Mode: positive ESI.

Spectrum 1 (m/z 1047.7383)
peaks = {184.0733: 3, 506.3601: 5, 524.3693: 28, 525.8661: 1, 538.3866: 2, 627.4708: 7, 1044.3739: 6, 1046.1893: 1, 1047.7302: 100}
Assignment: Ion formula C52H109N2O14P2+; adduct and structure open. Retention 2.4 min.

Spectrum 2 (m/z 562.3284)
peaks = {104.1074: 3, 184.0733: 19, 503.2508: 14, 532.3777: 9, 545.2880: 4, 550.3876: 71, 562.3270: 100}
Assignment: Ion formula probably C26H54KNO7P+. The call may need more than this one scan. Retention 2.6 min.

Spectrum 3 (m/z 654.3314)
peaks = {337.0244: 6, 393.0871: (8, "C15H23O8P2+"), 469.1184: (5, "C21H27O8P2+"), 525.1799: (20, "C25H35O8P2+"), 581.2418: (62, "C29H43O8P2+ loss of C4H11N"), 637.3036: (100, "C33H51O8P2+ loss of NH3"), 638.3644: 10, 638.9517: 9, 639.1493: 8, 639.3399: 6, 639.5494: 4, 654.3300: (15, "precursor")}
Assignment: Tentatively CC(C)(C)c1ccc(OP2(=O)OCC3(CO2)COP(=O)(Oc2ccc(C(C)(C)C)cc2C(C)(C)C)OC3)c(C(C)(C)C)c1 (C33H50O8P2, [M+NH4]+). Retention 2.6 min.
Possible structures for C33H50O8P2 [M+NH4]+ (probability): CC(C)(C)c1ccc(OP2(=O)OCC3(CO2)COP(=O)(Oc2ccc(C(C)(C)C)cc2C(C)(C)C)OC3)c(C(C)(C)C)c1 0.63 | not listed 0.37

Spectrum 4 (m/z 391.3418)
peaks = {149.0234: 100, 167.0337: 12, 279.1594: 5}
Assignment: Ion formula C22H47O5+; adduct and structure open. This scan alone may not settle the call. Retention 2.6 min.

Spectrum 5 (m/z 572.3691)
peaks = {149.0237: (100, "C8H5O3+"), 167.0347: (10, "C8H7O4+"), 279.1593: (10, "C16H23O4+"), 391.2845: 27, 513.2935: (26, "C25H47NaO7P+ loss of C3H9N"), 572.3683: (69, "precursor")}
Assignment: Ion C28H56NNaO7P+, likely [M+Na]+ of C28H56NO7P; structure open. Class: Glycerophospholipids. This scan alone may not settle the call. Retention 2.6 min.

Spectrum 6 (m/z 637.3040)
peaks = {337.0246: 6, 393.0871: (6, "C15H23O8P2+"), 469.1180: (4, "C21H27O8P2+"), 525.1815: (19, "C25H35O8P2+"), 581.2432: (68, "C29H43O8P2+ loss of C4H8"), 637.3051: (100, "precursor")}
Assignment: Ion formula probably C33H51O8P2+. This ion alone may not settle the call. Retention 2.6 min.

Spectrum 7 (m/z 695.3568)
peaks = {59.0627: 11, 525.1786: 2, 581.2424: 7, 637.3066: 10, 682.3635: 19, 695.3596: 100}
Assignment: Ion formula probably C35H57N2O8P2+. This ion alone may not settle the call. Retention 2.6 min.

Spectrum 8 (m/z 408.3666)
peaks = {89.0606: 12, 133.0858: 19, 149.0232: 16, 177.1120: 5, 195.1229: (100, "C8H19O5+"), 391.2884: 5, 391.3423: (49, "C22H47O5+ loss of NH3"), 408.3677: (24, "precursor")}
Assignment: [M+NH4]+ of C22H46O5; a weak lead is 2-[2-[2-(2-tetradecoxyethoxy)ethoxy]ethoxy]ethanol, CCCCCCCCCCCCCCOCCOCCOCCOCCO or something close to it. Class: Organooxygen compounds. Retention 2.6 min.
Possible structures for C22H46O5 [M+NH4]+ (probability): 2-[2-[2-(2-tetradecoxyethoxy)ethoxy]ethoxy]ethanol, CCCCCCCCCCCCCCOCCOCCOCCOCCO 0.50 | not listed 0.50

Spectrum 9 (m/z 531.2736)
peaks = {119.0859: (57, "C9H11+"), 133.0644: (10, "C9H9O+"), 195.1225: (7, "C8H19O5+"), 235.1487: (2, "C18H19+"), 263.1283: (7, "C15H19O4+"), 307.1185: (4, "C16H19O6+"), 391.3421: 6, 397.2005: (8, "C24H29O5+"), 408.3685: 4, 411.1812: (6, "C24H27O6+"), 531.2744: (100, "precursor")}
Assignment: Ion formula probably C33H39O6+. This ion alone may not settle the call. Retention 2.6 min.

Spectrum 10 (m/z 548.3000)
peaks = {119.0858: (36, "C9H11+"), 133.0646: (7, "C9H9O+"), 263.1278: (11, "C15H19O4+"), 397.2010: (10, "C24H29O5+"), 411.1816: (5, "C24H27O6+"), 531.2749: (100, "C33H39O6+ loss of NH3")}
Assignment: Ion C33H42NO6+, likely [M+NH4]+ of C33H38O6; structure open. Retention 2.6 min.

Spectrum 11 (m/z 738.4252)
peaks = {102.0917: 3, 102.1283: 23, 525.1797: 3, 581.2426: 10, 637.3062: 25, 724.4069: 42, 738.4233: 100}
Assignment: By mass alone: 102.1283 C6H16N+. Tentative formulas, best first: C35H64NO15+ (79% of fragment height). Retention 2.7 min.

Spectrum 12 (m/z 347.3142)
peaks = {89.0594: 15, 151.0973: (100, "C6H15O4+"), 157.0214: 6, 220.9709: 7, 287.2214: 5, 303.0337: 14, 305.2319: 12, 312.1847: 5}
Assignment: Ion C20H43O4+, likely [M+H]+ of C20H42O4; structure open. This scan alone may not settle the call. Retention 2.7 min.
Possible structures for C20H42O4 [M+H]+ (probability): 2-[2-(2-tetradecoxyethoxy)ethoxy]ethanol, CCCCCCCCCCCCCCOCCOCCOCCO 0.30 | 2-[2-(2-tetradecan-2-yloxyethoxy)ethoxy]ethanol, CCCCCCCCCCCCC(C)OCCOCCOCCO 0.22 | 2-[2-(2-tetradecan-5-yloxyethoxy)ethoxy]ethanol, CCCCCCCCCC(CCCC)OCCOCCOCCO 0.03 | not listed 0.45

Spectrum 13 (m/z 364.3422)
peaks = {89.0605: 17, 133.0861: 7, 151.0965: (100, "C6H15O4+"), 347.3163: (26, "C20H43O4+ loss of NH3"), 364.3421: (23, "precursor")}
Assignment: [M+NH4]+ of C20H42O4; probably 2-[2-(2-tetradecoxyethoxy)ethoxy]ethanol, CCCCCCCCCCCCCCOCCOCCOCCO or a near isomer. Class: Organooxygen compounds. Retention 2.7 min.
Possible structures for C20H42O4 [M+NH4]+ (probability): 2-[2-(2-tetradecoxyethoxy)ethoxy]ethanol, CCCCCCCCCCCCCCOCCOCCOCCO 0.72 | not listed 0.28

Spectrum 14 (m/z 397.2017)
peaks = {119.0857: (94, "C9H11+"), 133.0648: (10, "C9H9O+"), 135.0809: (9, "C9H11O+"), 263.1294: (31, "C15H19O4+"), 352.3314: 5, 380.2623: 6, 397.1989: (100, "precursor")}
Assignment: Ion formula C24H29O5+; adduct and structure open. Retention 2.8 min.
Possible structures for C24H30O6 [M+H-H2O]+ (probability): Dimethyldibenzylidene sorbitol, Cc1ccc(C2OC3COC(c4ccc(C)c(C)c4)OC3C(C(O)CO)O2)cc1C 0.21 | Cc1ccc(C)c(C2OC3COC(c4cc(C)ccc4C)OC3C(C(O)CO)O2)c1 0.04 | not listed 0.75

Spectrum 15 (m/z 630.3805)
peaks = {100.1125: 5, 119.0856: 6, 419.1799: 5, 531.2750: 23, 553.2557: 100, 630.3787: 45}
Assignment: By mass alone: 119.0856 C9H11+, 100.1125 C6H14N+. Retention 2.8 min.

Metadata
Source: Mus musculus
Study design: Mouse dams were fed control, Mediterranean or Western high-fat diets, with or without bisphenol A, before and during pregnancy and lactation. Offspring were weaned onto control diet and their plasma was profiled by untargeted LC-MS at 10 months. The study asks whether prenatal diet affects metabolic programming.
Time: 10 months
Material: plasma
Treatment: maternal control diet plus BPA
Dataset: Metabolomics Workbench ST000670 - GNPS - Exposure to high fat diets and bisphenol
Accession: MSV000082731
